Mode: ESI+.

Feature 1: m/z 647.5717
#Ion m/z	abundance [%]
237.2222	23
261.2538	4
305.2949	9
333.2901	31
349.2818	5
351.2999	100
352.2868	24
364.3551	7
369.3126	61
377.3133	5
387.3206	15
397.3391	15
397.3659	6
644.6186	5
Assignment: Ion formula probably C40H75N2O4+. Another ion of the same compound would help confirm this. Estimated probability 0.87. Observed at 11.8 min.

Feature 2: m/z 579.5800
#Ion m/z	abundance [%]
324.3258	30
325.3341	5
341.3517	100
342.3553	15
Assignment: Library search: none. Tentative formulas, best first: C37H75N2O2+ 0.17. Observed at 11.4 min.

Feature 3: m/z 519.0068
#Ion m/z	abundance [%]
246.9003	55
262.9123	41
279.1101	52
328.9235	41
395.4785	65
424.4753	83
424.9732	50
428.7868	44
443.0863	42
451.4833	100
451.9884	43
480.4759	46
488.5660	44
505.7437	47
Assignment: Reads as inorganic or metal-containing ion. Estimated probability 0.65. Observed at 12.2 min.

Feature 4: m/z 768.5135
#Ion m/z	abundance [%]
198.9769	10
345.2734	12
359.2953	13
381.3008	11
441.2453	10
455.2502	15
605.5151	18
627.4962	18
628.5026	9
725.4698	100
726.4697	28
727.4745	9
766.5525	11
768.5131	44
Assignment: Ion formula probably C40H76NNaO9P+. Another ion of the same compound would help confirm this. Estimated probability 0.69. Observed at 12.1 min.

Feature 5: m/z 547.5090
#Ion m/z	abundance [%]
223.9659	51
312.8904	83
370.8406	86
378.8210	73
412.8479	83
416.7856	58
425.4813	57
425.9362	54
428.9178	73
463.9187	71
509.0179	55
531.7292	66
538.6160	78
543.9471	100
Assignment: Reads as inorganic or metal-containing ion. Estimated probability 0.65. Observed at 12.7 min.

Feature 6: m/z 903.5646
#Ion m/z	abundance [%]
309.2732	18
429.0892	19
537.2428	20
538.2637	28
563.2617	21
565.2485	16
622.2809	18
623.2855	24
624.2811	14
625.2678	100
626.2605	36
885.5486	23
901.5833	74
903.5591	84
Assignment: Ion formula probably C55H75N4O7+. A better scan would help confirm this. Estimated probability 0.67. Observed at 11.6 min.

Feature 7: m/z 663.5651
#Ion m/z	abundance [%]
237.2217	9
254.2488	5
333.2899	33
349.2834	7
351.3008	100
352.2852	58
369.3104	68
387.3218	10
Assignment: Tentatively CCCCCCC=CCC=CCCCCCCCCCC(=O)OC(CCCCCC)CCCCCCC(=O)NC(CCCN)C(=O)O or a related isomer (C40H74N2O5, [M+H]+). Class: Carboxylic acids and derivatives. Estimated probability 0.51. Observed at 11.0 min.

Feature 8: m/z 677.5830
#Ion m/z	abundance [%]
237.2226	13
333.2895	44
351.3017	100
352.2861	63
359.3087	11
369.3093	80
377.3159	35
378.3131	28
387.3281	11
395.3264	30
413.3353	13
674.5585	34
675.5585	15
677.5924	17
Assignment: Tentatively CCCCCC=CCC=CCCCCCCCCCC(=O)OC(CCCCCCCC)CCCCCCC(=O)NC(CCCN)C(=O)O or a related isomer (C41H76N2O5, [M+H]+). Estimated probability 0.52. Observed at 11.8 min.
Ranked candidates for C41H76N2O5 [M+H]+: CCCCCC=CCC=CCCCCCCCCCC(=O)OC(CCCCCCCC)CCCCCCC(=O)NC(CCCN)C(=O)O, p=0.14; CCCCCC=CCC=CCCCCCCCCCC(=O)OC(CCCCCCC)CCCCCCCC(=O)NC(CCCN)C(=O)O (in silico), p=0.03; not listed, p=0.83

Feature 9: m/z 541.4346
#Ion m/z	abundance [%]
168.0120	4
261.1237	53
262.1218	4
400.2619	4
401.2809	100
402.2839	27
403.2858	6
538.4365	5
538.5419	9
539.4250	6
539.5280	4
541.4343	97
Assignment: Ion formula probably C30H63NaO4P+. A better scan would help confirm this. Observed at 11.1 min.

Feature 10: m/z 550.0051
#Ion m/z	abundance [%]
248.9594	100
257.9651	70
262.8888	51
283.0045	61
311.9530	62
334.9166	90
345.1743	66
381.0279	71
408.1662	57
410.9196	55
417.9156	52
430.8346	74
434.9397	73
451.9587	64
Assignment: Reads as inorganic or metal-containing ion. Estimated probability 0.65. Observed at 13.1 min.

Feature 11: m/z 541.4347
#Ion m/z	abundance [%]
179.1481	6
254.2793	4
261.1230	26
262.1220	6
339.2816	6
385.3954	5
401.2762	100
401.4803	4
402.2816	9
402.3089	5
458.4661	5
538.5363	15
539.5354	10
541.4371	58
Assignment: Ion formula probably C30H63NaO4P+. A better scan would help confirm this. Observed at 11.1 min.

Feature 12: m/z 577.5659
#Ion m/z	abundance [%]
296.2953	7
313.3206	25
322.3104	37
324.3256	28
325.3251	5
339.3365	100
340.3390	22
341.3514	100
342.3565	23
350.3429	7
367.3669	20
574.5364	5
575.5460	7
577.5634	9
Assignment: Assigned ions: 341.3514 C21H45N2O+, 339.3365 C21H43N2O+, 324.3256 C21H42NO+, 322.3104 C21H40NO+. Likely formula C37H72N2O2 ([M+H]+, ion C37H73N2O2+). Estimated probability 0.76. Observed at 10.7 min.
Ranked candidates for C37H72N2O2 [M+H]+: CCCCCCC=CCCCCCCCC(=O)NCCCCCNC(=O)CCCCCCCCCCCCCCC (in silico), p=0.21; not listed, p=0.79

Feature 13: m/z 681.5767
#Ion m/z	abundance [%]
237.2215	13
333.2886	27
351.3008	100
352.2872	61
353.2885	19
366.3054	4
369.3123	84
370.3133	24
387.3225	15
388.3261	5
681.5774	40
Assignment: Main product ions: 369.3123 C21H41N2O3+, 351.3008 C21H39N2O2+, 333.2886 C21H37N2O+. Likely formula C40H76N2O6 ([M+H]+, ion C40H77N2O6+). Estimated probability 0.74. Observed at 10.8 min.
Ranked candidates for C40H76N2O6 [M+H]+: CCCCCCCCCCCCCC(CC(=O)NC(CCCN)C(=O)O)OC(=O)CC(O)CCCCCCCC1CC1CCCCCC, p=0.45; CCCCCCCCCCCCCC(CC(=O)NC(CCCN)C(=O)O)OC(=O)C(O)CCCCCCCCC1CC1CCCCCC, p=0.19; not listed, p=0.36

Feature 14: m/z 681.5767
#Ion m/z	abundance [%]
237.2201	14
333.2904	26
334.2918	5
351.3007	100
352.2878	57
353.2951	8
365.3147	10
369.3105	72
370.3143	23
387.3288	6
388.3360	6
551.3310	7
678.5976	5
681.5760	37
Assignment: Likely formula C40H76N2O6 ([M+H]+, ion C40H77N2O6+). Estimated probability 0.72. Observed at 10.7 min.
Ranked candidates for C40H76N2O6 [M+H]+: CCCCCCCCCCCCCC(CC(=O)NC(CCCN)C(=O)O)OC(=O)CC(O)CCCCCCCC1CC1CCCCCC, p=0.45; CCCCCCCCCCCCCC(CC(=O)NC(CCCN)C(=O)O)OC(=O)C(O)CCCCCCCCC1CC1CCCCCC, p=0.19; not listed, p=0.36

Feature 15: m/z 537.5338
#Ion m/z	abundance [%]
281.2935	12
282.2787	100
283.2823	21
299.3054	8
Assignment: Tentatively N-[2-(hexadecanoylamino)ethyl]hexadecanamide, CCCCCCCCCCCCCCCC(=O)NCCNC(=O)CCCCCCCCCCCCCCC or a related isomer (C34H68N2O2, [M+H]+). Class: Fatty Acyls. Estimated probability 0.68. Observed at 11.4 min.
Ranked candidates for C34H68N2O2 [M+H]+: N-[2-(hexadecanoylamino)ethyl]hexadecanamide, CCCCCCCCCCCCCCCC(=O)NCCNC(=O)CCCCCCCCCCCCCCC, p=0.68; not listed, p=0.32

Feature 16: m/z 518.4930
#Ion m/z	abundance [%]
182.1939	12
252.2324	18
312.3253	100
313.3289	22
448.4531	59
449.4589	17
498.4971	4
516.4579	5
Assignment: Ion formula probably C34H64NO2+. A better scan would help confirm this. Estimated probability 0.80. Observed at 10.7 min.

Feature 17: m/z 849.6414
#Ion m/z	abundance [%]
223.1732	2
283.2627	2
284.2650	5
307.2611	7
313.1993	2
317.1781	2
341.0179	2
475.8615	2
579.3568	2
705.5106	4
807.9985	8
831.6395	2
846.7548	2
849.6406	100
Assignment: Ion formula probably C48H90NaO10+. Another ion of the same compound would help confirm this. Observed at 11.7 min.

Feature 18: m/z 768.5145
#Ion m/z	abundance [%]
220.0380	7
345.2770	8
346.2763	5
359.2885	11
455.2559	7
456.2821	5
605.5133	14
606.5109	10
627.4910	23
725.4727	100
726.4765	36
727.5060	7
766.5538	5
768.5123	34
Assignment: Ion formula probably C40H76NNaO9P+. Another ion of the same compound would help confirm this. Estimated probability 0.69. Observed at 12.1 min.

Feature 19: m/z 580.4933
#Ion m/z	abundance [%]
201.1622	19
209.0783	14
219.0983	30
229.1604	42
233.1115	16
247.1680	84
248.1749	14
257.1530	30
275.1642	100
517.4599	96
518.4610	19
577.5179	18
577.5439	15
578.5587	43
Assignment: Ion formula probably C35H66NO5+. Estimated probability 0.57. Observed at 10.8 min.

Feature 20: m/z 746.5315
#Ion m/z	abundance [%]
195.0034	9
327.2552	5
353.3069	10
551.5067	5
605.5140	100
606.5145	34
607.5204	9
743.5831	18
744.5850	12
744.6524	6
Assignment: Likely formula C40H76NO9P ([M+H]+, ion C40H77NO9P+). Estimated probability 0.82. Observed at 12.1 min.

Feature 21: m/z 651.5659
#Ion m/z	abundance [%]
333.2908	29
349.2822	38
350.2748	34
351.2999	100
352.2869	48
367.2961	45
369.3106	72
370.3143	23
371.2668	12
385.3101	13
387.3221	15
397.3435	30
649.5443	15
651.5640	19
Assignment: Fragment formulas: 397.3435 C23H45N2O3+, 387.3221 C21H43N2O4+, 369.3106 C21H41N2O3+, 367.2961 C21H39N2O3+, 351.2999 C21H39N2O2+, 333.2908 C21H37N2O+. Ion formula probably C39H75N2O5+. Estimated probability 0.50. Observed at 10.7 min.
Ranked candidates for C39H74N2O5 [M+H]+: CCCCCCCCC=CCCCCCCCC(=O)OC(CCCCCCCC)CCCCCCC(=O)NC(CCCN)C(=O)O, p=0.12; not listed, p=0.88

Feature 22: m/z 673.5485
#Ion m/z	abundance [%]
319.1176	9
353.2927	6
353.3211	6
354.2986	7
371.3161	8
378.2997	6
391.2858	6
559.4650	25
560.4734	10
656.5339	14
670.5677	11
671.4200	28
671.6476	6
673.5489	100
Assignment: The ion is C39H74N2NaO5+. Another ion of the same compound would help confirm this. Observed at 11.6 min.

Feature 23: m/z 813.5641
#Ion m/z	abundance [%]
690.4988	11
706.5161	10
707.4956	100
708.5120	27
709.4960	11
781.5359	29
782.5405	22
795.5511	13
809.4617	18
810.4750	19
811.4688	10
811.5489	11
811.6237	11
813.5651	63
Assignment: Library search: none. No formula scored well. Losses from the precursor: H2O to 795.5511, CH4O to 781.5359. Observed at 11.9 min.

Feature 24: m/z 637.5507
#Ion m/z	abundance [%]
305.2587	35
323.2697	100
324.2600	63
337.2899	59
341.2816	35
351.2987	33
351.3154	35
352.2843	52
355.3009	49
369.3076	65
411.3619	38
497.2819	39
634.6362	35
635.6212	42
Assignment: Ion formula probably C38H73N2O5+. Observed at 11.0 min.

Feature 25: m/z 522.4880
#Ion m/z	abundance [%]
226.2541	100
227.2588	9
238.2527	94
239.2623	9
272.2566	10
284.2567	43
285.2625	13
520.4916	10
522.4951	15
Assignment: Ion formula probably C33H64NO3+. A better scan would help confirm this. Observed at 10.8 min.

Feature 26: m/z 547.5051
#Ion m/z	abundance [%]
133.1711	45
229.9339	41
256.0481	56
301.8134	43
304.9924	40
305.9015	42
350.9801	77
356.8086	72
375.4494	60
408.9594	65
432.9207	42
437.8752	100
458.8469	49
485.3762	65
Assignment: Reads as inorganic or metal-containing ion. Estimated probability 0.65. Observed at 12.9 min.

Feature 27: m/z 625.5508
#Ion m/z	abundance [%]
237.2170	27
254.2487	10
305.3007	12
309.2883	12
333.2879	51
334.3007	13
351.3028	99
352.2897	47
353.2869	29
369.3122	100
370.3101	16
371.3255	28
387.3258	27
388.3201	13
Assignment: Ion formula probably C37H73N2O5+. A better scan would help confirm this. Observed at 11.4 min.

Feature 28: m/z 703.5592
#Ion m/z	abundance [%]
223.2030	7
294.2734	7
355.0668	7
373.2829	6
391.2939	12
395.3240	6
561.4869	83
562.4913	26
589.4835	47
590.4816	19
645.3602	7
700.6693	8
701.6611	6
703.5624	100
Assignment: Ion formula probably C40H76N2NaO6+. Another ion of the same compound would help confirm this. Estimated probability 0.73. Observed at 10.9 min.

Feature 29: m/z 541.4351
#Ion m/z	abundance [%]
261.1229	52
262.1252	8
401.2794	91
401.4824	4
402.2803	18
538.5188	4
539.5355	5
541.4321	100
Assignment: Ion formula probably C30H63NaO4P+. A better scan would help confirm this. Estimated probability 0.69. Observed at 11.1 min.

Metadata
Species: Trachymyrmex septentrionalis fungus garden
Mass spectrometer: maXis
Extract: dichloromethane/methanol
Method: C18 reversed phase, ESI, maXis Q-TOF
Material: fungus garden
Title: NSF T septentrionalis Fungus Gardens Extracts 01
